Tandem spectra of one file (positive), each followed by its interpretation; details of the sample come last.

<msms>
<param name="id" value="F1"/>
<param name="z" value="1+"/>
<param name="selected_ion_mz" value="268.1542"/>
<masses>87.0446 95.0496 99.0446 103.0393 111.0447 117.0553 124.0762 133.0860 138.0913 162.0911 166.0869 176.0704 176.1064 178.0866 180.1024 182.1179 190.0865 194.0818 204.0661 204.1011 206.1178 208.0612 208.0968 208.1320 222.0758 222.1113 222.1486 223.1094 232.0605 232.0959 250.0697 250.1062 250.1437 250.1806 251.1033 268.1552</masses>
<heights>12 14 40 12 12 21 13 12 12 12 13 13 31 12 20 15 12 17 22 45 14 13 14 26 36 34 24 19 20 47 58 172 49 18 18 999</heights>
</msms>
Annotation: The ion is C14H22NO4+. A better scan would help confirm this. tR 1.8 min.

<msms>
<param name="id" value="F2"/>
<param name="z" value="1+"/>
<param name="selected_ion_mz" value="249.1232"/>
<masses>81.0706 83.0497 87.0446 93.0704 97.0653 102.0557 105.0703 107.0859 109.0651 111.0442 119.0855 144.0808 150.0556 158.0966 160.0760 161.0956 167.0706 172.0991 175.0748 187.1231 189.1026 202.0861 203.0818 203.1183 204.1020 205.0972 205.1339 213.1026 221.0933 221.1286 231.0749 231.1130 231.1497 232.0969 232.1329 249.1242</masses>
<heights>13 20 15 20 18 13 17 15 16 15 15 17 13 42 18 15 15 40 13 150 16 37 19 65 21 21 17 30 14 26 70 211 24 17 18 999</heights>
<ann>"C6H9+ loss of C7H8N2O3" "C5H7O+ loss of C8H10N2O2" "C4H7O2+ loss of C9H10N2O" "C7H9+ loss of C6H8N2O3" "C6H9O+ loss of C7H8N2O2" "C4H8NO2+ loss of C9H9NO" "C8H9+ loss of C5H8N2O3" "C8H11+ loss of C5H6N2O3" "C7H9O+ loss of C6H8N2O2" "C6H7O2+ loss of C7H10N2O" "C9H11+ loss of C4H6N2O3" "C10H10N+ loss of C3H7NO3" "C8H8NO2+ loss of C5H9NO" "C11H12N+ loss of C2H5NO3" "C10H10NO+ loss of C3H7NO2" "C11H13O+ loss of C2H4N2O2" "C9H11O3+ loss of C4H6N2" "C11H12N2+•" "C11H11O2+ loss of C2H6N2O" "C12H15N2+ loss of CH2O3" "C11H13N2O+ loss of C2H4O2" "C12H12NO2+ loss of CH5NO" "C11H11N2O2+ loss of C2H6O" "C12H15N2O+ loss of CH2O2" "C12H14NO2+ loss of CH3NO" "C11H13N2O2+ loss of C2H4O" "C12H17N2O+ loss of CO2" "C13H13N2O+ loss of 2 H2O" "C11H13N2O3+ loss of C2H4" "C12H17N2O2+ loss of CO" "" "C13H15N2O2+ loss of H2O" "" "C13H14NO3+ loss of NH3" "" "C13H17N2O3+ (precursor)"</ann>
</msms>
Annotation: Ion C13H17N2O3+, likely [M+H]+ of C13H16N2O3; structure open. Confidence 0.87. tR 1.8 min.

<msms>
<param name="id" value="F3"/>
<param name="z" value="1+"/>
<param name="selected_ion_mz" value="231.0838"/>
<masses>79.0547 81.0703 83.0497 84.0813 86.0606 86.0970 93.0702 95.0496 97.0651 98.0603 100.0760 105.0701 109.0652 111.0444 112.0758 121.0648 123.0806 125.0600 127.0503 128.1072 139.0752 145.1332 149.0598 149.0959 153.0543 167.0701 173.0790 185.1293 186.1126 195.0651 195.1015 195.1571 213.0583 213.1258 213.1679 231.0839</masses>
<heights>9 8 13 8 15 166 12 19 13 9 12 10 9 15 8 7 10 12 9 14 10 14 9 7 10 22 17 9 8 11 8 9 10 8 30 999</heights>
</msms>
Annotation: Low-mass fragments fit 127.0503 C5H7N2O2+, 105.0701 C8H9+, 100.0760 C5H10NO+, 98.0603 C5H8NO+, 95.0496 C6H7O+, 93.0702 C7H9+, 79.0547 C6H7+. tR 1.8 min.

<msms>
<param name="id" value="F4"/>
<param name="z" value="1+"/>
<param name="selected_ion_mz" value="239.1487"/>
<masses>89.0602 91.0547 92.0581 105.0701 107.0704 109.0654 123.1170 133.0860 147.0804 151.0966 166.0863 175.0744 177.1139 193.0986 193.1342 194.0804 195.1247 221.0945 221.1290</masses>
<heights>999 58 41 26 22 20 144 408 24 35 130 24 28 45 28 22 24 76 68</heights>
<ann>"C4H9O2+ loss of C6H14O4" "C7H7+ loss of C3H16O6" "" "" "" "" "C9H15+ loss of CH8O6" "C6H13O3+ loss of C4H10O3" "" "" "" "" "" "" "" "" "" "" ""</ann>
</msms>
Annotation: [M+H]+ of C10H22O6; a weak lead is pentaethylene glycol, OCCOCCOCCOCCOCCO or something close to it. Confidence 0.58. tR 1.8 min.
Structure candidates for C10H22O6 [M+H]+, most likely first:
- pentaethylene glycol, OCCOCCOCCOCCOCCO 0.43
- none of these 0.57

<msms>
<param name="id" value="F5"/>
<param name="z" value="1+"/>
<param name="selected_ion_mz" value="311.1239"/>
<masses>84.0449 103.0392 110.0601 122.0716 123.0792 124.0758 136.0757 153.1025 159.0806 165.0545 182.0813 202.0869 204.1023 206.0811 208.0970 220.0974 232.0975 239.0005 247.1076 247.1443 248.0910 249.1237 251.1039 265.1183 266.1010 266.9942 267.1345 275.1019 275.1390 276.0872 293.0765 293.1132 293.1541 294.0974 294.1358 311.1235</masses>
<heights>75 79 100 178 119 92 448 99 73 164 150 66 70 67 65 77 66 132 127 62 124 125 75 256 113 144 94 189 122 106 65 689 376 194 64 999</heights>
<ann>"C4H6NO+" "C4H7O3+" "C6H8NO+" "" "" "C7H10NO+ loss of C7H9NO5" "C8H10NO+ loss of C6H9NO5" "C8H13N2O+ loss of C6H6O5" "C11H11O+ loss of C3H8N2O5" "C9H9O3+ loss of C5H10N2O3" "C9H12NO3+ loss of C5H7NO3" "C12H12NO2+ loss of C2H7NO4" "C12H14NO2+ loss of C2H5NO4" "C11H12NO3+ loss of C3H7NO3" "C11H14NO3+ loss of C3H5NO3" "C12H14NO3+ loss of C2H5NO3" "C13H14NO3+ loss of CH5NO3" "" "C13H15N2O3+ loss of CH2O2 + H2O" "" "" "C13H17N2O3+ loss of CH2O3" "C12H15N2O4+ loss of C2H4O2" "C13H17N2O4+ loss of CH2O2" "" "" "C13H19N2O4+ loss of CO2" "" "" "C14H14NO5+ loss of H2O + NH3" "" "C14H17N2O5+ loss of H2O" "" "C14H16NO6+ loss of NH3" "" "C14H19N2O6+ (precursor)"</ann>
</msms>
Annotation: Ion C14H19N2O6+, likely [M+H]+ of C14H18N2O6; structure open. Confidence 0.72. tR 1.9 min.

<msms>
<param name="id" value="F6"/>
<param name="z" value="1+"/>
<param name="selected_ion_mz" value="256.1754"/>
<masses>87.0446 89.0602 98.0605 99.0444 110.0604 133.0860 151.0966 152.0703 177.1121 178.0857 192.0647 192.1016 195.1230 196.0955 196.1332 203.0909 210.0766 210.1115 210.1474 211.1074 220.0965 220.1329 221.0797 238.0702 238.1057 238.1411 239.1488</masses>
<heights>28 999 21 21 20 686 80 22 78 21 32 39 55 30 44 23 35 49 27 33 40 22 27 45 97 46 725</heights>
<ann>"" "C4H9O2+ (piece *CCOCCO)" "" "" "" "C6H13O3+ (piece *CCOCCOCCO)" "C6H15O4+ (piece *OCCOCCOCCO)" "" "C8H17O4+ (piece *CCOCCOCCOCCO)" "" "" "" "C8H19O5+ (piece *OCCOCCOCCOCCO)" "" "" "" "" "" "" "" "" "" "" "" "" "" "C10H23O6+ loss of NH3"</ann>
</msms>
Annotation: Likely pentaethylene glycol, OCCOCCOCCOCCOCCO (C10H22O6, [M+NH4]+). Confidence 0.89. tR 1.9 min.
Structure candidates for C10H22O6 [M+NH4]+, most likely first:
- pentaethylene glycol, OCCOCCOCCOCCOCCO 0.89
- none of these 0.11

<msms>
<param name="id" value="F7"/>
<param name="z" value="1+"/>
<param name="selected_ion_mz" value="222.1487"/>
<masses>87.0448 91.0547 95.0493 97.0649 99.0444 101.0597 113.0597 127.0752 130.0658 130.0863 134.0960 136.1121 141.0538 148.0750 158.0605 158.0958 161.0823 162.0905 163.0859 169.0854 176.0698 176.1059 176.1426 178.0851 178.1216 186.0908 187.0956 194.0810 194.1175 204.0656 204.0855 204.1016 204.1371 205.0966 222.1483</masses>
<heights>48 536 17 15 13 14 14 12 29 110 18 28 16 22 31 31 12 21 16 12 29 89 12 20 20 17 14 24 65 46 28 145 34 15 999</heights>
<ann>"C4H7O2+ loss of C9H13N" "C7H7+ loss of C6H13NO2" "" "" "" "" "" "" "" "C6H12NO2+ loss of C7H8" "" "C9H14N+ loss of C4H6O2" "" "C9H10NO+ loss of C4H10O" "" "C11H12N+ loss of C2H8O2" "" "" "" "" "" "" "" "" "" "" "" "" "C11H16NO2+ loss of C2H4" "" "" "" "" "" "C13H20NO2+ (precursor)"</ann>
</msms>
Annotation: Tentative composition C13H20NO2+. This spectrum alone may not be enough to confirm it. Confidence 0.83. tR 1.9 min.

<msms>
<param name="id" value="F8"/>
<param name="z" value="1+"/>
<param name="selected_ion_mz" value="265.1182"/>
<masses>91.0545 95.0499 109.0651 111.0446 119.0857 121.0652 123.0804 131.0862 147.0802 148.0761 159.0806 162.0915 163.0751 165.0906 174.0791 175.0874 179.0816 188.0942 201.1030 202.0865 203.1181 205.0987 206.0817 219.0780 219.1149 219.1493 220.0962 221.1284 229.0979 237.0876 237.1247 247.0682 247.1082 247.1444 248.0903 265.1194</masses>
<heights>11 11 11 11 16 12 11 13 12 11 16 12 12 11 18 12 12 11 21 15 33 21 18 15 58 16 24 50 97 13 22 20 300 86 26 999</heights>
<ann>"" "" "" "" "C9H11+ loss of C4H6N2O4" "C8H9O+ loss of C5H8N2O3" "" "C10H11+ loss of C3H6N2O4" "C10H11O+ loss of C3H6N2O3" "" "C11H11O+ loss of C2H6N2O3" "" "" "" "" "C10H11N2O+ loss of C3H6O3" "C9H11N2O2+ loss of C4H6O2" "" "C12H13N2O+ loss of CH2O2 + H2O" "C12H12NO2+ loss of CH5NO2" "C12H15N2O+ loss of CH2O3" "" "C11H12NO3+ loss of C2H5NO" "" "" "" "C12H14NO3+ loss of CH3NO" "C12H17N2O2+ loss of CO2" "C13H13N2O2+ loss of 2 H2O" "C11H13N2O4+ loss of C2H4" "C12H17N2O3+ loss of CO" "" "C13H15N2O3+ loss of H2O" "" "" "C13H17N2O4+ (precursor)"</ann>
</msms>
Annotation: Tentative composition C13H17N2O4+. Confidence 0.75. tR 1.9 min.

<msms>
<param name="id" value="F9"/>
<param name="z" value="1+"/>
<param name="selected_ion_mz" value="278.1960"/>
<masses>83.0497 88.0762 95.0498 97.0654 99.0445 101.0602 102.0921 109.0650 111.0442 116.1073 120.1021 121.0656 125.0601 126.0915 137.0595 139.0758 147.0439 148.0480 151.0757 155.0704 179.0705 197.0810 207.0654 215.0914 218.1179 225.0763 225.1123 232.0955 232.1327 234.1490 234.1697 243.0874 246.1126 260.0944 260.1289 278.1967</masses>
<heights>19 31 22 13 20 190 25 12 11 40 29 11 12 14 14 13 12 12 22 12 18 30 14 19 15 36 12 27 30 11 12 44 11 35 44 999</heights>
<ann>"C5H7O+ loss of C8H21NO4" "" "C6H7O+ loss of C7H21NO4" "C6H9O+ loss of C7H19NO4" "C5H7O2+ loss of C8H21NO3" "C5H9O2+ loss of C8H19NO3" "" "C7H9O+ loss of C6H19NO4" "C6H7O2+ loss of C7H21NO3" "" "" "C8H9O+ loss of C5H19NO4" "C7H9O2+ loss of C6H19NO3" "" "C8H9O2+ loss of C5H19NO3" "C8H11O2+ loss of C5H17NO3" "" "" "C9H11O2+ loss of C4H17NO3" "" "" "" "" "" "" "" "" "" "" "" "C11H24NO4+ loss of C2H4O" "" "" "" "" "C13H28NO5+ (precursor)"</ann>
</msms>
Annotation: Tentative composition C13H28NO5+. This spectrum alone may not be enough to confirm it. Confidence 0.70. tR 1.9 min.

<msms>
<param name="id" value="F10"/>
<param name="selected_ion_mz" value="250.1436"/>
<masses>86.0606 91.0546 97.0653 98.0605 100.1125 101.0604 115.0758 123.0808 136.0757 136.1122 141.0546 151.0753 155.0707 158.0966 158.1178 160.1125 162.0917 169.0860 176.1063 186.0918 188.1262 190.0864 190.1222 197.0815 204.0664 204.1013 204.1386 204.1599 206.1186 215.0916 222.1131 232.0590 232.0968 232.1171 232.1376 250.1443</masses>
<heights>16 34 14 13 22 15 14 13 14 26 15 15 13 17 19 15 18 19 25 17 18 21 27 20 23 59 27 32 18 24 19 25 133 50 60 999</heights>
<ann>"C4H8NO+ loss of C10H12O2" "C7H7+ loss of C7H13NO3" "C6H9O+ loss of C8H11NO2" "C5H8NO+ loss of C9H12O2" "C6H14N+ loss of C8H6O3" "C5H9O2+ loss of C9H11NO" "C6H11O2+ loss of C8H9NO" "C8H11O+ loss of C6H9NO2" "C8H10NO+ loss of C6H10O2" "C9H14N+ loss of C5H6O3" "C7H9O3+ loss of C7H11N" "C9H11O2+ loss of C5H9NO" "C8H11O3+ loss of C6H9N" "C11H12N+ loss of C3H8O3" "C8H16NO2+ loss of C6H4O" "C11H14N+ loss of C3H6O3" "C10H12NO+ loss of C4H8O2" "C9H13O3+ loss of C5H7N" "C11H14NO+ loss of C3H6O2" "C12H12NO+ loss of C2H8O2" "" "C11H12NO2+ loss of C3H8O" "C12H16NO+ loss of C2H4O2" "" "" "C12H14NO2+ loss of C2H6O" "C13H18NO+ loss of CH2O2" "" "C12H16NO2+ loss of C2H4O" "" "C12H16NO3+ loss of C2H4" "" "" "" "" "C14H20NO3+ (precursor)"</ann>
</msms>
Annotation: The ion is C14H20NO3+. Confidence 0.93. tR 1.9 min.

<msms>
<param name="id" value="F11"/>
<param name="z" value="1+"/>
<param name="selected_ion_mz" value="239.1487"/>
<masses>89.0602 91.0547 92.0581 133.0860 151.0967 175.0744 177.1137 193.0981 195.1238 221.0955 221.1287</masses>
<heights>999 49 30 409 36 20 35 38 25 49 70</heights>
<ann>"C4H9O2+ (piece *CCOCCO)" "C7H7+ loss of C3H16O6" "" "C6H13O3+ (piece *CCOCCOCCO)" "" "" "" "" "" "" ""</ann>
</msms>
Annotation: Likely pentaethylene glycol, OCCOCCOCCOCCOCCO (C10H22O6, [M+H]+). Confidence 0.82. tR 1.9 min.
Structure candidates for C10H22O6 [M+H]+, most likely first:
- pentaethylene glycol, OCCOCCOCCOCCOCCO 0.82
- none of these 0.18

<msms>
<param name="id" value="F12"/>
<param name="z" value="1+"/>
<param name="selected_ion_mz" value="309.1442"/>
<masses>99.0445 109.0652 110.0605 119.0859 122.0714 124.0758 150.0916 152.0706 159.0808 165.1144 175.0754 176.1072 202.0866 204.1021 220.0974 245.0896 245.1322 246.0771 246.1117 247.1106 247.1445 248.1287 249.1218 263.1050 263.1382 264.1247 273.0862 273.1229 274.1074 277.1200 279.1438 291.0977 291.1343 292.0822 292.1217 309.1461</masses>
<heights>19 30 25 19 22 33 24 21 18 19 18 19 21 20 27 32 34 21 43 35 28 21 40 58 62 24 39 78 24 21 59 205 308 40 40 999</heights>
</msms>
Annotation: The ion is C15H21N2O5+. A better scan would help confirm this. tR 2.0 min.

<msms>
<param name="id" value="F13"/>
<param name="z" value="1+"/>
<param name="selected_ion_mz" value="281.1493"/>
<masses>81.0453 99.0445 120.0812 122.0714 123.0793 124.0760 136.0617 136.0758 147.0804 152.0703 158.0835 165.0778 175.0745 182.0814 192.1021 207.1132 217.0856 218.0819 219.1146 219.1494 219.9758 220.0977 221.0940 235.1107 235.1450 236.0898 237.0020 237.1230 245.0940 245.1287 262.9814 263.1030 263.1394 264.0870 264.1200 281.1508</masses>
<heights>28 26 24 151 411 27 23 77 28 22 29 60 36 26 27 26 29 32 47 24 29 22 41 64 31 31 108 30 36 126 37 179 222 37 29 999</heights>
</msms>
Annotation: The ion is C14H21N2O4+. A better scan would help confirm this. tR 2.0 min.

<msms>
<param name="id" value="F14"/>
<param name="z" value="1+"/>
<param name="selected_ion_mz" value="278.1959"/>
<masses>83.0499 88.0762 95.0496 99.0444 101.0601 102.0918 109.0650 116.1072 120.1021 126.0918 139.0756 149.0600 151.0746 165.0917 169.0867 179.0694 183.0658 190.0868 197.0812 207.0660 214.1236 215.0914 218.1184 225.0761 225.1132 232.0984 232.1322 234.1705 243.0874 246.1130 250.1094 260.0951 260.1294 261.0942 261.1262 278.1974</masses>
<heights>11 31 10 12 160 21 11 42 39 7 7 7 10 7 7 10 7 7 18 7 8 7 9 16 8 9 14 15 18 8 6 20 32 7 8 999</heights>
<ann>"C5H7O+ loss of C8H21NO4" "" "C6H7O+ loss of C7H21NO4" "C5H7O2+ loss of C8H21NO3" "C5H9O2+ loss of C8H19NO3" "" "C7H9O+ loss of C6H19NO4" "" "" "" "C8H11O2+ loss of C5H17NO3" "C9H9O2+ loss of C4H19NO3" "" "C10H13O2+ loss of C3H15NO3" "" "" "" "" "" "" "" "" "" "" "" "" "" "C11H24NO4+ loss of C2H4O" "" "" "" "" "" "" "" "C13H28NO5+ (precursor)"</ann>
</msms>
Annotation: Tentative composition C13H28NO5+. This spectrum alone may not be enough to confirm it. Confidence 0.70. tR 2.0 min.

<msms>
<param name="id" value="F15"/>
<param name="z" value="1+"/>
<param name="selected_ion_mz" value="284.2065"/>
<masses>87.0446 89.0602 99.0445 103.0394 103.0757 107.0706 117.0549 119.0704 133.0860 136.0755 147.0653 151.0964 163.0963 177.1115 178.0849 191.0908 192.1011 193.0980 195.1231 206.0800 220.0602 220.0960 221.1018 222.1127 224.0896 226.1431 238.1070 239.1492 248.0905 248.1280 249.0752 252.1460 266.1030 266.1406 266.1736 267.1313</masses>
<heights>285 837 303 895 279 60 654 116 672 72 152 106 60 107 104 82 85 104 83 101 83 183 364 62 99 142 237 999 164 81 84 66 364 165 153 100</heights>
<ann>"C4H7O2+ loss of C8H23NO4" "C4H9O2+ loss of C8H21NO4" "C5H7O2+ loss of C7H23NO4" "C4H7O3+ loss of C8H23NO3" "C5H11O2+ loss of C7H19NO4" "C4H11O3+ loss of C8H19NO3" "C5H9O3+ loss of C7H21NO3" "C5H11O3+ loss of C7H19NO3" "C6H13O3+ loss of C6H17NO3" "" "C6H11O4+ loss of C6H19NO2" "C6H15O4+ loss of C6H15NO2" "" "" "" "" "" "" "C8H19O5+ loss of C4H11NO" "" "" "" "" "" "" "" "" "C10H23O6+ loss of C2H7N" "" "" "" "" "" "" "" ""</ann>
</msms>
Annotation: Ion C12H30NO6+, likely [M+NH4]+ of C12H26O6; structure open. Confidence 0.89. tR 2.0 min.

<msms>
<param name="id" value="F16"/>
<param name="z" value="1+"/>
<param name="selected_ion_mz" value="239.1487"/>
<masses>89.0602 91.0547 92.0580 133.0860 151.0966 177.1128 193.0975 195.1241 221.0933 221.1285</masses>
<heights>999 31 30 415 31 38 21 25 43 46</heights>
<ann>"C4H9O2+ (piece *CCOCCO)" "" "" "C6H13O3+ (piece *CCOCCOCCO)" "" "" "" "" "" ""</ann>
</msms>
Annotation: Likely pentaethylene glycol, OCCOCCOCCOCCOCCO (C10H22O6, [M+H]+). Class: Organooxygen compounds. Confidence 0.83. tR 2.0 min.
Structure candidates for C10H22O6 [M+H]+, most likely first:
- pentaethylene glycol, OCCOCCOCCOCCOCCO 0.83
- none of these 0.17

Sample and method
Source given for the study: environmental samples
MS platform: Q Exactive
Preparation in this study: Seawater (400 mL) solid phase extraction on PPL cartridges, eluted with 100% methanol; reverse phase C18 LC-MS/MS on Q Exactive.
This injection: material: seawater dissolved organic matter; method: C18 reverse phase, Q Exactive; extract: solid phase extraction (PPL), methanol elution; depth (m): 11; setting: nearshore
Data set: DOM samples from Aruba 2019
Keywords: dissolved organic matter
